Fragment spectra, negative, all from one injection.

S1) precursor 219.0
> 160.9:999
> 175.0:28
The ion is C8H5Cl2O3-. A better scan would help confirm this. Eluted at 43.8 min. Collision energy 35.

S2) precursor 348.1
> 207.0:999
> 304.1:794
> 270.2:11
Tentatively Ampicillin, CC1(C)SC2C(NC(=O)C(N)c3ccccc3)C(=O)N2C1C(=O)O or a related isomer (C16H19N3O4S, [M-H]-). A better scan would help confirm this. Confidence 0.56. Eluted at 43.8 min. Collision energy 35.
Chance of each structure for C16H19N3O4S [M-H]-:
- Ampicillin, CC1(C)SC2C(NC(=O)C(N)c3ccccc3)C(=O)N2C1C(=O)O 56%
- CC1(C)SC2CN(NC(=O)Cc3ccccc3)C(=O)N2C1C(=O)O 6%
- Penicillin T, CC1(C)SC2C(NC(=O)Cc3ccc(N)cc3)C(=O)N2C1C(=O)O 6%
- cephradine, CC1=C(C(=O)O)N2C(=O)C(NC(=O)C(N)C3=CCC=CC3)C2SC1 4%
- other 28%

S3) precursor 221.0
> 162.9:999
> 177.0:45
Tentative composition C8H5Cl2O3-. What was isolated is the M+2 isotope of that ion. Eluted at 43.8 min. Collision energy 35.

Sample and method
Listed for the study as a whole: Jatropha curcas, blank sample
MS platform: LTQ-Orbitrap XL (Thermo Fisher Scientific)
This injection: dev stage: stage 4; isolate: KDRI2022_SE15_JC0004; tissue: fruit
Data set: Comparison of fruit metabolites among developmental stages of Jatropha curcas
